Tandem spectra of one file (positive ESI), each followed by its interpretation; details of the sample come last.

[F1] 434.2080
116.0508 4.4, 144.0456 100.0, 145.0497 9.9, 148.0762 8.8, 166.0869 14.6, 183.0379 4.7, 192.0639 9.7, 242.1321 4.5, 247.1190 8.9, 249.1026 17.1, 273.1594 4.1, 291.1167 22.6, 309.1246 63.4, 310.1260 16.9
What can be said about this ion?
Likely formula C25H27N3O4 ([M+H]+, ion C25H28N3O4+). Retention time: 4.5 min.
Peak formulas, by exact mass: m/z 309.1246 C18H17N2O3+ loss of C7H11NO; m/z 291.1167 C23H15+ loss of C2H13N3O4; m/z 273.1594 C16H21N2O2+ loss of C9H7NO2; m/z 249.1026 C16H13N2O+ loss of C9H15NO3; m/z 166.0869 C9H12NO2+; m/z 148.0762 C9H10NO+; m/z 144.0456 C9H6NO+; m/z 116.0508 C8H6N+

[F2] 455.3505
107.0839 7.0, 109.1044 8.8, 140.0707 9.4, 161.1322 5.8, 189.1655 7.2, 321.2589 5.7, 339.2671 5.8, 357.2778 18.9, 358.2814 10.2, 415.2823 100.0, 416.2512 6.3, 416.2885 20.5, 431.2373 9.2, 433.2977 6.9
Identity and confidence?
Low-mass fragments fit 161.1322 C12H17+. Retention time: 5.9 min.

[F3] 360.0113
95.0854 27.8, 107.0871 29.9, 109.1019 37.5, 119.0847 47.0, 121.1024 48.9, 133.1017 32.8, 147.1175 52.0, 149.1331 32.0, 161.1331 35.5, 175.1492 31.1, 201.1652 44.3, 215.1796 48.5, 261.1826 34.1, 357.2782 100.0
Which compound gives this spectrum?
Low-mass fragments fit 149.1331 C11H17+, 147.1175 C11H15+, 133.1017 C10H13+, 121.1024 C9H13+, 109.1019 C8H13+, 95.0854 C7H11+. Retention time: 5.5 min.

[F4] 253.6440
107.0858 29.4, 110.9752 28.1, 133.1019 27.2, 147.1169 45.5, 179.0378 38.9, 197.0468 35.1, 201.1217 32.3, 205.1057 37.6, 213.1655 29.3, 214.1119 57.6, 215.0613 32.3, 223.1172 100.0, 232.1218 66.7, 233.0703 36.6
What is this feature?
No annotation. Retention time: 5.7 min.

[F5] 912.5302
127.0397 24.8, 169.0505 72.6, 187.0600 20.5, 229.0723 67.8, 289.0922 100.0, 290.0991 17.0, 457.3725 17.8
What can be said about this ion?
Likely formula C47H74O16 ([M+NH4]+, ion C47H78NO16+). Retention time: 6.2 min.
Peak formulas, by exact mass: m/z 457.3725 C33H47N+•; m/z 290.0991 C22H12N+; m/z 289.0922 C12H17O8+; m/z 229.0723 C10H13O6+; m/z 187.0600 C8H11O5+; m/z 169.0505 C8H9O4+; m/z 127.0397 C6H7O3+

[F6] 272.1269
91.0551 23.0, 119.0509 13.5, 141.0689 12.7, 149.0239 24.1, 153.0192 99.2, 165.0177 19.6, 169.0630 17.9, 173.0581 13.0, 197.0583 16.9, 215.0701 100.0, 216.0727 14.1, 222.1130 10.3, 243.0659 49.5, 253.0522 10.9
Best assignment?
Likely formula C14H19NO3 ([M+Na]+, ion C14H19NNaO3+). Class: Carboxylic acids and derivatives. This ion alone may not settle the call. Retention time: 4.3 min.
Peak formulas, by exact mass: m/z 222.1130 C12H16NO3+ loss of C2H3Na; m/z 197.0583 C11H10NaO2+ loss of C3H9NO; m/z 173.0581 C9H10NaO2+ loss of C5H9NO; m/z 169.0630 C10H10NaO+ loss of C4H9NO2; m/z 149.0239 C8H5O3+ loss of C6H14NNa; m/z 91.0551 C7H7+ loss of C7H12NNaO3

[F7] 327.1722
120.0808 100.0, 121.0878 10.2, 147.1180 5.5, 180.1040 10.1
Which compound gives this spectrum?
[M+H]+ of C19H22N2O3; a weak lead is COC(=O)C(Cc1ccccc1)NC(=O)C(N)Cc1ccccc1 or something close to it. Class: Carboxylic acids and derivatives. Retention time: 3.7 min.
Chance of each structure for C19H22N2O3 [M+H]+: COC(=O)C(Cc1ccccc1)NC(=O)C(N)Cc1ccccc1 66%; none of these 34%
Peak formulas, by exact mass: m/z 147.1180 C11H15+ loss of C8H8N2O3; m/z 120.0808 C8H10N+

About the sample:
Source: Acinonyx jubatus
Acquired on: maXis
Preparation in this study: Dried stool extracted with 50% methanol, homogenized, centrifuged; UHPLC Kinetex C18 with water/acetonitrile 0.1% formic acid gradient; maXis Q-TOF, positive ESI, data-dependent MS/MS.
Run details: health: healthy; time: day 23 of diet change; material: feces
Study: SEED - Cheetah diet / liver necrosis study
